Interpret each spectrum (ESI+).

add_spectrum(title="F1", selectedIonMz=360.1864, mass_to_charge=[55.018,57.034,69.034,73.029,85.028,87.044,97.029,99.044,101.023,109.028,115.039,117.055,127.039,135.065,145.050,153.076,163.060,180.086,198.098,259.082,289.091,360.185], I=[33,50,179,35,1000,22,312,74,19,36,40,58,948,21,975,91,254,58,24,10,19,20], annotation=["","C3H5O+","C4H5O+","","C4H5O2+","","C5H5O2+","C5H7O2+","","","","C5H9O3+","C6H7O3+","","C6H9O4+","C5H13O5+","C6H11O5+","C6H14NO5+","","","","C13H30NO10+ precursor"])
Interpretation: C13H30NO10+; most likely C13H26O10 as [M+NH4]+. No structure assigned. Confidence 0.86. The spectrum may be mixed. It comes off at 503 s. Collision energy 30.

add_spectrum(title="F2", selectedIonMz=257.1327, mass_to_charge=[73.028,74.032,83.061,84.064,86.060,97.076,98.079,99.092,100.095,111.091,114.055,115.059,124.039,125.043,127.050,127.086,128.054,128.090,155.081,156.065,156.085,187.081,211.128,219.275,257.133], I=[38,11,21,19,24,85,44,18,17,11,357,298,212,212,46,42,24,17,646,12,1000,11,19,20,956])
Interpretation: The ion is C11H18N3O4+. The selected precursor is its M+1 isotope peak. Confidence 0.94. It comes off at 504 s. Collision energy 30.

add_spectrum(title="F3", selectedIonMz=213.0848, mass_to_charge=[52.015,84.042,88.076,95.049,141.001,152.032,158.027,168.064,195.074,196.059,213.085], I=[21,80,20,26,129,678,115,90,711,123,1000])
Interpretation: Mass differences fit NH3 to 196.059, H2O to 195.074, CH3NO to 168.064, C5H7NO3 to 84.042. It comes off at 505 s. Collision energy 30.

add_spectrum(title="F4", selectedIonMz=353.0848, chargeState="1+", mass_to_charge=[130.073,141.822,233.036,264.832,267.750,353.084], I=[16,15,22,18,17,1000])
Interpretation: The ion is C11H22KO10+. Another ion of the same compound would help confirm this. It comes off at 506 s. Collision energy 30.

add_spectrum(title="F5", selectedIonMz=247.0579, chargeState="1+", mass_to_charge=[57.034,75.044,98.984,116.995,155.011,173.021,247.058], I=[19,36,1000,27,24,567,108], annotation=["","","H4O4P+","","","C3H10O6P+","C6H16O8P+ precursor"])
Interpretation: [M+H]+ of C6H15O8P, probably glycero-3-phospho-(1'-glycerol), O=P(O)(OCC(O)CO)OCC(O)CO. Confidence 0.72. It comes off at 507 s. Collision energy 30.
Structure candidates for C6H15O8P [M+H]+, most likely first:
  glycero-3-phospho-(1'-glycerol), O=P(O)(OCC(O)CO)OCC(O)CO (72%)
  O=P(O)(OCC(O)CO)OC(CO)CO (4%)
  not listed (24%)

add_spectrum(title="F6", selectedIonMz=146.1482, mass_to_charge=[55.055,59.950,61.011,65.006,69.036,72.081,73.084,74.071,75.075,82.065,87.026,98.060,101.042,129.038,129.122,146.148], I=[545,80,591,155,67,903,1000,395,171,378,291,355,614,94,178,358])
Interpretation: The ion is C6H17N4+. The selected precursor is its M+1 isotope peak. The spectrum may be mixed. It comes off at 507 s. Collision energy 30.

add_spectrum(title="F7", selectedIonMz=269.0398, chargeState="1+", mass_to_charge=[115.037,176.992,195.003,213.914,251.029,269.040], I=[45,486,130,17,33,1000], annotation=["C3H8NaO3+","C3H7NaO5P+","C3H9NaO6P+","","C6H13NaO7P+","C6H15NaO8P+ precursor"])
Interpretation: [M+Na]+ of C6H15O8P; best candidate, uncertain: glycero-3-phospho-(1'-glycerol), O=P(O)(OCC(O)CO)OCC(O)CO. Confidence 0.51. It comes off at 507 s. Collision energy 30.
Structure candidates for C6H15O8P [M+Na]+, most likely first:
  glycero-3-phospho-(1'-glycerol), O=P(O)(OCC(O)CO)OCC(O)CO (51%)
  bis(1,3-dihydroxypropan-2-yl) hydrogen phosphate, O=P(O)(OC(CO)CO)OC(CO)CO (7%)
  O=P(O)(OCC(O)CO)OC(CO)CO (4%)
  not listed (38%)

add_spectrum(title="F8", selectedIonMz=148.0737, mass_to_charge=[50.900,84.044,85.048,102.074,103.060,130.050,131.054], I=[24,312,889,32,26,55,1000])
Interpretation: Low-mass fragments fit 84.044 C4H6NO+. The spectrum may be mixed. It comes off at 508 s. Collision energy 30.

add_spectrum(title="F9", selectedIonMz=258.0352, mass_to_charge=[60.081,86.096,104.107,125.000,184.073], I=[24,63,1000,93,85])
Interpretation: Unassigned. The spectrum may be mixed. It comes off at 509 s. Collision energy 30.

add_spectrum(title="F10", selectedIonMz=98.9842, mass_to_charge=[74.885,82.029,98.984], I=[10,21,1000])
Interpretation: The ion is H4O4P+. Possibly formed in the source. It comes off at 509 s. Collision energy 30.

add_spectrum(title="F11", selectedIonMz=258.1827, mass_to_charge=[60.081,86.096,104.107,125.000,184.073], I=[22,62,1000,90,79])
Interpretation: Low-mass fragments fit 104.107 C5H14NO+, 86.096 C5H12N+. The spectrum may be mixed. It comes off at 509 s. Collision energy 30.

add_spectrum(title="F12", selectedIonMz=129.0659, mass_to_charge=[52.960,55.055,57.045,58.891,61.011,81.033,83.060,84.044,87.026,101.042,111.091,112.100,112.112,124.980,129.066], I=[16,28,73,17,577,26,1000,221,20,25,40,98,76,19,352], annotation=["","","C2H5N2+","","","","C4H7N2+","C4H6NO+","","","","","","","C5H9N2O2+ precursor"])
Interpretation: C5H9N2O2+; most likely C5H8N2O2 as [M+H]+. No structure assigned. Likely class: Carboxylic acids and derivatives. Confidence 0.73. It comes off at 510 s. Collision energy 30.
Structure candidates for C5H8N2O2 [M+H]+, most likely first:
  2-Amino-4-cyanobutanoic acid, N#CCCC(N)C(=O)O (13%)
  5-amino-3,4-dihydro-2H-pyrrole-2-carboxylic acid, NC1=NC(C(=O)O)CC1 (10%)
  N=C1CNC(C(=O)O)C1 (in silico) (7%)
  not listed (70%)

add_spectrum(title="F13", selectedIonMz=344.0914, mass_to_charge=[86.019,86.025,165.066,197.038,225.069,241.064,269.059,280.075,298.086,326.081,344.091], I=[9,7,9,40,33,15,88,23,15,184,1000], annotation=["","","C8H9N2O2+","C8H9N2O2S+","C10H13N2O2S+","C10H13N2O3S+","C11H13N2O4S+","C12H14N3O3S+","C12H16N3O4S+","C13H16N3O5S+","C13H18N3O6S+ precursor"])
Interpretation: Tentative composition C13H18N3O6S+. This scan alone may not settle the call. Confidence 0.71. It comes off at 510 s. Collision energy 30.

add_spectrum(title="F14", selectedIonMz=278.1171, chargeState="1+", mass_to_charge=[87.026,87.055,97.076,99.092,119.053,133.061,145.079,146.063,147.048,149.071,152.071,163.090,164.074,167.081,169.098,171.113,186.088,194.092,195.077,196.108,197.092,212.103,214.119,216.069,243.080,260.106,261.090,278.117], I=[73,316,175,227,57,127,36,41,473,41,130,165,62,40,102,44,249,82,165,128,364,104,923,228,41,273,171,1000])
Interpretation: Mass differences fit NH3 to 261.090, H2O to 260.106. Low-mass fragments fit 169.098 C8H13N2O2+, 152.071 C8H10NO2+, 99.092 C5H11N2+, 97.076 C5H9N2+, 87.055 C3H7N2O+. It comes off at 512 s. Collision energy 30.

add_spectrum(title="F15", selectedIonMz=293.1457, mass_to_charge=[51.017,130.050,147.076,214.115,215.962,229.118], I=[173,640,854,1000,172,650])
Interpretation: The ion is C10H21N4O6+. It comes off at 512 s. Collision energy 30.

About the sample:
Source: Arabidopsis thaliana
Instrument: Thermo Q Exactive HF hybrid Orbitrap
Material: plant tissue
Method: HILIC amide, positive mode
Project: Arabidopsis Nit1 knockout metabolomics
Accession: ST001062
